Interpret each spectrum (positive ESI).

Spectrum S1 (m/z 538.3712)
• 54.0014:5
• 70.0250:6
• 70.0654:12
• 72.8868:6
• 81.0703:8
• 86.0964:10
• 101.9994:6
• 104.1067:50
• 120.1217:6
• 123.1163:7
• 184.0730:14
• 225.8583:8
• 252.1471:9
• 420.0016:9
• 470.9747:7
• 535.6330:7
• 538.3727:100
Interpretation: Small ions: 123.1163 C9H15+, 104.1067 C5H14NO+, 86.0964 C5H12N+, 70.0654 C4H8N+. No confident formula. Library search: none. Elutes at 267 s.

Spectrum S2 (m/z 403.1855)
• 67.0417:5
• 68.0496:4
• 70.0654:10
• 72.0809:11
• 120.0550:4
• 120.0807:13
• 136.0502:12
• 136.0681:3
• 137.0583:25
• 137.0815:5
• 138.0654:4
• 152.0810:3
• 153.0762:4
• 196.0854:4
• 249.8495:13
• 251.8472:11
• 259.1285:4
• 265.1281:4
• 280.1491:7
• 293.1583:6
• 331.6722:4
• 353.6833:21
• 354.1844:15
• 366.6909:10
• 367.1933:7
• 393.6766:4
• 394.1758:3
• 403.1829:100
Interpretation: Small ions: 120.0807 C8H10N+, 120.0550 C6H6N3+, 72.0809 C4H10N+, 70.0654 C4H8N+, 68.0496 C4H6N+. No confident formula. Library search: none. Elutes at 269 s.

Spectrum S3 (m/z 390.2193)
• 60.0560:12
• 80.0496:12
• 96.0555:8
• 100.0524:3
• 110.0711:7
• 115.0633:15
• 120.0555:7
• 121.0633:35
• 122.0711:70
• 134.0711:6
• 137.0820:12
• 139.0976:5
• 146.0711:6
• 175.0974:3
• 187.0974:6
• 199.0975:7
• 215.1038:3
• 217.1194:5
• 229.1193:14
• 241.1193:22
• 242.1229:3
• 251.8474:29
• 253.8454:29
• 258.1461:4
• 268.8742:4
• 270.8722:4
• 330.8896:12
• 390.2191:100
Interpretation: Small ions: 146.0711 C8H8N3+, 139.0976 C6H11N4+, 137.0820 C6H9N4+, 134.0711 C7H8N3+, 122.0711 C6H8N3+, 120.0555 C6H6N3+, 110.0711 C5H8N3+, 96.0555 C4H6N3+, 80.0496 C5H6N+. No confident formula. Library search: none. Elutes at 270 s.

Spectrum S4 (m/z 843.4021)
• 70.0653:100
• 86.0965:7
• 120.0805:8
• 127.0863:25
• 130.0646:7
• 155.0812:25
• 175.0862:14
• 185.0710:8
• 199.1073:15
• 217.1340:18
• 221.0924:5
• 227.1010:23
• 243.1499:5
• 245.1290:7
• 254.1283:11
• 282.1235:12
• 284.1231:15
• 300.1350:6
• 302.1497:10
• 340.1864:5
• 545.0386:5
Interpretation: Small ions: 155.0812 C7H11N2O2+, 130.0646 C9H8N+, 127.0863 C6H11N2O+, 120.0805 C8H10N+, 86.0965 C5H12N+, 70.0653 C4H8N+. No confident formula. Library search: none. Elutes at 270 s.

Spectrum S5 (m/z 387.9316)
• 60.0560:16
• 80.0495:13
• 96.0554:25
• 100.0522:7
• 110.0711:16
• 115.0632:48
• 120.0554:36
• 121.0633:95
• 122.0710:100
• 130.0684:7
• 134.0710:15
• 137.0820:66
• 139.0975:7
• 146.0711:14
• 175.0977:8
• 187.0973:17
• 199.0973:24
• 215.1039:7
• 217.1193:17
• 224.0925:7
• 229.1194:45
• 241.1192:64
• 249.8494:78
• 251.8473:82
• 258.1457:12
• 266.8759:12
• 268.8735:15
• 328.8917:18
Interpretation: Small ions: 146.0711 C8H8N3+, 139.0975 C6H11N4+, 137.0820 C6H9N4+, 134.0710 C7H8N3+, 122.0710 C6H8N3+, 120.0554 C6H6N3+, 110.0711 C5H8N3+, 96.0554 C4H6N3+, 80.0495 C5H6N+. No confident formula. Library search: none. Elutes at 272 s.

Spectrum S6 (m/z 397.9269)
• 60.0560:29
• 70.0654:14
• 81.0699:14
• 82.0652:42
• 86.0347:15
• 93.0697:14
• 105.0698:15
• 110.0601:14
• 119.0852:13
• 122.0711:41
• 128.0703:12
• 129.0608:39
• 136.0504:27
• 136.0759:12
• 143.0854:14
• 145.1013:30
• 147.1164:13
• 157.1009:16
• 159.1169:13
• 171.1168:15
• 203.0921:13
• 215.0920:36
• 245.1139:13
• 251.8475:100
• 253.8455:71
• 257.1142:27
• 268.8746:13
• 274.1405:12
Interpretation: Small ions: 171.1168 C13H15+, 159.1169 C12H15+, 157.1009 C12H13+, 147.1164 C11H15+, 145.1013 C11H13+, 143.0854 C11H11+, 136.0759 C8H10NO+, 128.0703 C6H10NO2+, 122.0711 C6H8N3+, 119.0852 C9H11+, 110.0601 C6H8NO+, 105.0698 C8H9+, 93.0697 C7H9+, 82.0652 C5H8N+, 81.0699 C6H9+, 70.0654 C4H8N+. No confident formula. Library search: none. Elutes at 273 s.

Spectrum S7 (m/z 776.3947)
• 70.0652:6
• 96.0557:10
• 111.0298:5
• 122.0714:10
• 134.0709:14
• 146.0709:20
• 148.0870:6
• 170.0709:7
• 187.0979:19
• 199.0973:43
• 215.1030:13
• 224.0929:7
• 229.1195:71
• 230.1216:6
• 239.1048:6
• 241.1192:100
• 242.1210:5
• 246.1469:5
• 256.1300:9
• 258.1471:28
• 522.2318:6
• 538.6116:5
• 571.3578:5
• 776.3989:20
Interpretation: Small ions: 170.0709 C10H8N3+, 148.0870 C8H10N3+, 146.0709 C8H8N3+, 134.0709 C7H8N3+, 122.0714 C6H8N3+, 96.0557 C4H6N3+, 70.0652 C4H8N+. No confident formula. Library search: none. Elutes at 274 s.

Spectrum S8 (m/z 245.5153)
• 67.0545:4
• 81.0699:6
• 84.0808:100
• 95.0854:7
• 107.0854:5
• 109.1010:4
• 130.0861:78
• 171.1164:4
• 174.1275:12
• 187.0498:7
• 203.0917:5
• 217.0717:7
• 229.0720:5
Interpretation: No confident formula. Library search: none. Elutes at 274 s.

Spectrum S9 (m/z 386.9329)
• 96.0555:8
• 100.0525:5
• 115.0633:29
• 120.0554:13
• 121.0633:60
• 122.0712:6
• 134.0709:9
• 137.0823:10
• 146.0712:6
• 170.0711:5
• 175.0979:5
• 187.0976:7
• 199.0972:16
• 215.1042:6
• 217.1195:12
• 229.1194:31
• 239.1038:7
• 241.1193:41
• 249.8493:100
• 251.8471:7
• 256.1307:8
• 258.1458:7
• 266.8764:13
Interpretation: Small ions: 146.0712 C8H8N3+, 137.0823 C6H9N4+, 134.0709 C7H8N3+, 122.0712 C6H8N3+, 120.0554 C6H6N3+, 96.0555 C4H6N3+. No confident formula. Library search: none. Elutes at 278 s.

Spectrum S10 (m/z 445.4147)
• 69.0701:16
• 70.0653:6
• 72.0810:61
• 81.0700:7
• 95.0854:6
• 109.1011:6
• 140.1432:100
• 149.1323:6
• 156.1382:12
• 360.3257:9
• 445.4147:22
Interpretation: [M+H]+ of C29H52N2O; best candidate, uncertain: CC(C)=CCNCCCCN(CC=C(C)C)CC1C(C)=CCC2C(C)(C)C(O)CCC12C. Elutes at 284 s.
Annotated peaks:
  m/z 69.0701 C5H9+
  m/z 70.0653 C4H8N+
  m/z 72.0810 C4H10N+
  m/z 81.0700 C6H9+
  m/z 95.0854 C7H11+
  m/z 109.1011 C8H13+
  m/z 140.1432 C9H18N+
  m/z 149.1323 C11H17+
  m/z 156.1382 C9H18NO+
  m/z 360.3257 C24H42NO+ (C5H11N lost)
  m/z 445.4147 precursor
Candidates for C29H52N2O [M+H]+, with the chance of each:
  CC(C)=CCNCCCCN(CC=C(C)C)CC1C(C)=CCC2C(C)(C)C(O)CCC12C 0.55
  not listed 0.45

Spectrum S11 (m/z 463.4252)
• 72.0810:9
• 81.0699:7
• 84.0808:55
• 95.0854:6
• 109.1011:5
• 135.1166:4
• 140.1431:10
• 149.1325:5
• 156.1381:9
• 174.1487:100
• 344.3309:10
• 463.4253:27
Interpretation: Likely formula C29H54N2O2 ([M+H]+, ion C29H55N2O2+). Elutes at 288 s.
Annotated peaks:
  m/z 72.0810 C4H10N+
  m/z 81.0699 C6H9+
  m/z 84.0808 C5H10N+
  m/z 95.0854 C7H11+
  m/z 109.1011 C8H13+
  m/z 135.1166 C10H15+
  m/z 140.1431 C9H18N+
  m/z 149.1325 C11H17+
  m/z 156.1381 C9H18NO+
  m/z 174.1487 C9H20NO2+
  m/z 344.3309 C24H42N+
  m/z 463.4253 precursor

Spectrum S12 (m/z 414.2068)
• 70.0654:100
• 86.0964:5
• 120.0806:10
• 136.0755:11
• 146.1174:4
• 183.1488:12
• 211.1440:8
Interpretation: Small ions: 136.0755 C8H10NO+, 120.0806 C8H10N+, 70.0654 C4H8N+. No confident formula. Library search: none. Elutes at 290 s.

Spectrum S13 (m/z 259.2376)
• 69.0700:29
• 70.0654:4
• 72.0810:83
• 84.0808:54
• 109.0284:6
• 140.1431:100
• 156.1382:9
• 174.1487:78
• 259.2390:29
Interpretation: Likely formula C14H30N2O2 ([M+H]+, ion C14H31N2O2+). Elutes at 291 s.
Annotated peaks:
  m/z 69.0700 C5H9+
  m/z 70.0654 C4H8N+
  m/z 72.0810 C4H10N+
  m/z 84.0808 C5H10N+
  m/z 140.1431 C9H18N+
  m/z 156.1382 C9H18NO+
  m/z 174.1487 C9H20NO2+ (C5H11N lost)
  m/z 259.2390 precursor

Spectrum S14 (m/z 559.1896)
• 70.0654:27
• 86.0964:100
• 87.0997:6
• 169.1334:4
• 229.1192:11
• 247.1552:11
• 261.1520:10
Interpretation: Small ions: 86.0964 C5H12N+, 70.0654 C4H8N+. No confident formula. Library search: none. Elutes at 295 s.

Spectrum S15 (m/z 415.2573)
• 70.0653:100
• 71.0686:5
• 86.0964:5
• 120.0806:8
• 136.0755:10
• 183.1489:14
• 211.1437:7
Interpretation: Small ions: 136.0755 C8H10NO+, 120.0806 C8H10N+, 86.0964 C5H12N+, 70.0653 C4H8N+. No confident formula. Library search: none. Elutes at 295 s.

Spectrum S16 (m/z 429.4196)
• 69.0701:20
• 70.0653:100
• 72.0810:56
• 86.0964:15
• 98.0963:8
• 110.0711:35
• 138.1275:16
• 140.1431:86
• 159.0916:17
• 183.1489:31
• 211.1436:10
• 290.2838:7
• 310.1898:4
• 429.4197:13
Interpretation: [M+H]+ of C29H52N2; best candidate, uncertain: CC(C)=CCNCCCCN(CC=C(C)C)CC1C(C)=CCC2C(C)(C)CCCC12C. This scan alone may not settle the call. Elutes at 296 s.
Annotated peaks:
  m/z 69.0701 C5H9+
  m/z 70.0653 C4H8N+
  m/z 72.0810 C4H10N+
  m/z 86.0964 C5H12N+
  m/z 98.0963 C6H12N+
  m/z 138.1275 C9H16N+
  m/z 140.1431 C9H18N+
  m/z 290.2838 C20H36N+
  m/z 429.4197 precursor
Candidates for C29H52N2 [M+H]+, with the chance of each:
  CC(C)=CCNCCCCN(CC=C(C)C)CC1C(C)=CCC2C(C)(C)CCCC12C 0.66
  not listed 0.34

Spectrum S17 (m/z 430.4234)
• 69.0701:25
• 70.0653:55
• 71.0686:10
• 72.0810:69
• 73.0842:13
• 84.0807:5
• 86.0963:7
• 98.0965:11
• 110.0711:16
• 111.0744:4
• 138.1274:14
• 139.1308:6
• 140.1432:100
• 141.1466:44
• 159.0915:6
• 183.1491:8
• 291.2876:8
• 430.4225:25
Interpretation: Small ions: 159.0915 C10H11N2+, 140.1432 C9H18N+, 138.1274 C9H16N+, 110.0711 C5H8N3+, 98.0965 C6H12N+, 86.0963 C5H12N+, 72.0810 C4H10N+, 70.0653 C4H8N+, 69.0701 C5H9+. No confident formula. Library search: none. Elutes at 296 s.

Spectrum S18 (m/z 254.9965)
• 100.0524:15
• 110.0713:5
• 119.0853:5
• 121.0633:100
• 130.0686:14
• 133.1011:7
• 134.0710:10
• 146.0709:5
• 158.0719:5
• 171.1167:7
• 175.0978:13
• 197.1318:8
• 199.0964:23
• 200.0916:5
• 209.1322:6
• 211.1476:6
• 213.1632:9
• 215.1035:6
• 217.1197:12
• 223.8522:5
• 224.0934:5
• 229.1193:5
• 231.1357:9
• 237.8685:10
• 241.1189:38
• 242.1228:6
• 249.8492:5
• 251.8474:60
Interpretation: No confident formula. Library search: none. Elutes at 298 s.

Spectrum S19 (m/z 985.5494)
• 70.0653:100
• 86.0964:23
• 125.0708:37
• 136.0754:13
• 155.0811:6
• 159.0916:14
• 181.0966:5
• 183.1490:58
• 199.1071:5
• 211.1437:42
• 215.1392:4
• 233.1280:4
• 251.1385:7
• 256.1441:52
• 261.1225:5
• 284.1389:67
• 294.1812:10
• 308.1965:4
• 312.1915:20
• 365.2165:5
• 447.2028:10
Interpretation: Small ions: 159.0916 C10H11N2+, 155.0811 C7H11N2O2+, 136.0754 C8H10NO+, 125.0708 C6H9N2O+, 86.0964 C5H12N+, 70.0653 C4H8N+. No confident formula. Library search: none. Elutes at 306 s.

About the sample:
Source given for the study: environmental samples
MS platform: Q Exactive
Method: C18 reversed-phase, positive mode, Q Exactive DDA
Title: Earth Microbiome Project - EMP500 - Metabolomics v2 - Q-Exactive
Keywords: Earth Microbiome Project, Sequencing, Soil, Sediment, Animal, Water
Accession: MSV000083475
